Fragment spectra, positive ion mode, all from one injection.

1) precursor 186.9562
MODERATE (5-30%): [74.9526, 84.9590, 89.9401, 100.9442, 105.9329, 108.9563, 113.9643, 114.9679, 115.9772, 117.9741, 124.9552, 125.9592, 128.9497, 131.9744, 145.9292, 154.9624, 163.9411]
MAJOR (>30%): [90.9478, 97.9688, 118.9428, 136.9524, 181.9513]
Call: Reads as inorganic or metal-containing ion. Eluted at 13 s.

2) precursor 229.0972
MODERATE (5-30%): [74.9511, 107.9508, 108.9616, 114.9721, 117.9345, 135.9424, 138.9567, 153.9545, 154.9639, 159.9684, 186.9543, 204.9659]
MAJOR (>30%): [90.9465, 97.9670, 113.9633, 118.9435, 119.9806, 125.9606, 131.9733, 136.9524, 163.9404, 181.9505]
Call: Reads as inorganic or metal-containing ion. Eluted at 13 s.

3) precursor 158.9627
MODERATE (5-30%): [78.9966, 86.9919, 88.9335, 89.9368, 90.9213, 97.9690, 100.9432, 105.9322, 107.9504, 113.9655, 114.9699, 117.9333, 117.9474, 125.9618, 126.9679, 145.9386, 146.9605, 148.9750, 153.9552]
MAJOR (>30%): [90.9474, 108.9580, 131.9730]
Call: Reads as inorganic or metal-containing ion. Eluted at 13 s.

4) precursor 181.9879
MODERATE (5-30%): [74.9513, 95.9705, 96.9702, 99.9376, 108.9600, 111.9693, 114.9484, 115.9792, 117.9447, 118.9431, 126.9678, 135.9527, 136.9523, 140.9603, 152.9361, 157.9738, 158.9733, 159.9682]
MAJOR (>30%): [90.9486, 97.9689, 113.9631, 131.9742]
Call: Reads as inorganic or metal-containing ion. Eluted at 13 s.

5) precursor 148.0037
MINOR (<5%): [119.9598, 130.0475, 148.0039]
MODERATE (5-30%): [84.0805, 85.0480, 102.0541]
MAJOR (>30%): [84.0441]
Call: Tentative composition C2H7NNaO3S+. This ion alone may not settle the call. Some main peaks are unassigned, so the spectrum may be mixed. Eluted at 17 s.

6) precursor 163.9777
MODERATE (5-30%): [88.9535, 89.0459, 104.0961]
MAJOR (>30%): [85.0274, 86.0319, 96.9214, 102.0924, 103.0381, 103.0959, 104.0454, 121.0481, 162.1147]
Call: Tentative composition C2H7KNO3S+. This ion alone may not settle the call. Some main peaks are unassigned, so the spectrum may be mixed. Eluted at 17 s.

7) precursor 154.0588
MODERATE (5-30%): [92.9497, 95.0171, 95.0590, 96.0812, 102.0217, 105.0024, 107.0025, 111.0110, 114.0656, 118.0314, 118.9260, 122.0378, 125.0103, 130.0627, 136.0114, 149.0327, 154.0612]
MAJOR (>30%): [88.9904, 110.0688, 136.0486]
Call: Tentative composition C4H9N3NaO2+. A better scan would help confirm this. Eluted at 18 s.
Peak assignments: 110.0688 = C3H9N3Na+ (CO2 lost) | 114.0656 = C4H8N3O+ (HNaO lost) | 136.0486 = C4H7N3NaO+ (H2O lost)
Candidates for C4H9N3O2 [M+Na]+, with the chance of each: Creatine, CN(CC(=O)O)C(=N)N, p=0.28 | other, p=0.72

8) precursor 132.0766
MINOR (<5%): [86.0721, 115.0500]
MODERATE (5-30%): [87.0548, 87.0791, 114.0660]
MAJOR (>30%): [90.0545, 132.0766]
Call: Likely Creatine, CN(CC(=O)O)C(=N)N (C4H9N3O2, [M+H]+). Likely class: Carboxylic acids and derivatives. Eluted at 19 s.
Peak assignments: 87.0548 = C3H7N2O+ (CH3NO lost) | 90.0545 = C3H8NO2+ (CH2N2 lost) | 114.0660 = C4H8N3O+ (H2O lost) | 132.0766 = C4H10N3O2+ precursor
Candidates for C4H9N3O2 [M+H]+, with the chance of each: Creatine, CN(CC(=O)O)C(=N)N, p=0.86 | other, p=0.14

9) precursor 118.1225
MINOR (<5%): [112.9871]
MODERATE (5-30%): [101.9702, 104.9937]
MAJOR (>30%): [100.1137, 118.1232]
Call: The ion is C6H16NO+. Eluted at 20 s.

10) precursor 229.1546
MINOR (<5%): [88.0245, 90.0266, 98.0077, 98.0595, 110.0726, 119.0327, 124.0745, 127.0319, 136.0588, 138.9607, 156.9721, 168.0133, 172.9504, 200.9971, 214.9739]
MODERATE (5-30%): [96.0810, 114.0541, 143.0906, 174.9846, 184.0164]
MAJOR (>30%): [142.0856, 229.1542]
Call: Tentative composition C11H21N2O3+. Likely class: Carboxylic acids and derivatives. Eluted at 21 s.
Peak assignments: 96.0810 = C6H10N+ | 98.0595 = C5H8NO+ | 114.0541 = C5H8NO2+ | 124.0745 = C7H10NO+ | 142.0856 = C7H12NO2+ (C4H9NO lost) | 229.1542 = C11H21N2O3+ precursor

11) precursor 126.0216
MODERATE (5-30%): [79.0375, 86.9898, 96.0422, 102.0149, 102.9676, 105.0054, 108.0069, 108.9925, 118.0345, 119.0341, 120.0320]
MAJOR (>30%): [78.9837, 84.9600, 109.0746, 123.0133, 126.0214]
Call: Tentative composition C2H8NO3S+. Some main peaks are unassigned, so the spectrum may be mixed. Eluted at 21 s.

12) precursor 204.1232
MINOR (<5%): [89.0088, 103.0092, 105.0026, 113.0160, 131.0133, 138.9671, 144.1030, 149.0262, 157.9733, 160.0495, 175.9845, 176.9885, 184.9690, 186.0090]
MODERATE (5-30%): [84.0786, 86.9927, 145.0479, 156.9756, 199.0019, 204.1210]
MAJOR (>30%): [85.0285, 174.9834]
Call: The ion is C9H18NO4+. A better scan would help confirm this. Eluted at 23 s.
Peak assignments: 85.0285 = C4H5O2+ | 204.1210 = C9H18NO4+ precursor

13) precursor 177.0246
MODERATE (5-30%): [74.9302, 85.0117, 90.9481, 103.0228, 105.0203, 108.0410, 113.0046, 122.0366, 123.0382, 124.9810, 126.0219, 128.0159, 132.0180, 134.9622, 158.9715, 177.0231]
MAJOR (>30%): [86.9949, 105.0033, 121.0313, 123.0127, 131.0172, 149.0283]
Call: Mass differences fit CO to 149.0283, C2H2O3 to 103.0228. Eluted at 24 s.

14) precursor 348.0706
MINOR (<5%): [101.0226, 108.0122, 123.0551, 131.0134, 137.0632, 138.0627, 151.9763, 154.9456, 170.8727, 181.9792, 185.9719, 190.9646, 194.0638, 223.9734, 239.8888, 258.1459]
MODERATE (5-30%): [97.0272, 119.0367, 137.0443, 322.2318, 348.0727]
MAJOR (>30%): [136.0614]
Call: [M+H]+ of C10H14N5O7P; probably adenosine 5'-monophosphate, Nc1ncnc2c1ncn2C1OC(COP(=O)(O)O)C(O)C1O or a near isomer. Eluted at 26 s.
Peak assignments: 97.0272 = C5H5O2+ | 136.0614 = C5H6N5+ | 348.0727 = C10H15N5O7P+ precursor
Candidates for C10H14N5O7P [M+H]+, with the chance of each: Alpha-adenosine monophosphate, Nc1ncnc2ncn(C3OC(COP(=O)(O)O)C(O)C3O)c12, p=0.09 | 2'-Adenylic acid, Nc1ncnc2c1ncn2C1OC(CO)C(O)C1OP(=O)(O)O, p=0.08 | adenosine 5'-monophosphate, Nc1ncnc2c1ncn2C1OC(COP(=O)(O)O)C(O)C1O, p=0.07 | N=c1ncn(C2OC(COP(=O)(O)O)C(O)C2O)c2nc[nH]c12, p=0.05 | other, p=0.71

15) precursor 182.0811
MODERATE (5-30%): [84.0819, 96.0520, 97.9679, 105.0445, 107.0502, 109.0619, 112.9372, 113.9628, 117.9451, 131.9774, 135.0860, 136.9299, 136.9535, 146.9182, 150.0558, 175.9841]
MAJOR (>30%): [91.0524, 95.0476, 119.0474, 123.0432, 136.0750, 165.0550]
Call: The ion is C9H12NO3+. A better scan would help confirm this. Some main peaks are unassigned, so the spectrum may be mixed. Eluted at 29 s.

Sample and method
Sample origin: Mus musculus
Acquired on: maXis
Study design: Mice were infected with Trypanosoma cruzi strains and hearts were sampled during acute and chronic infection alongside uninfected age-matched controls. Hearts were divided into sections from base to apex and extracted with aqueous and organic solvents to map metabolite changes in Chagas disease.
Health: uninfected control
Material: heart tissue
Title: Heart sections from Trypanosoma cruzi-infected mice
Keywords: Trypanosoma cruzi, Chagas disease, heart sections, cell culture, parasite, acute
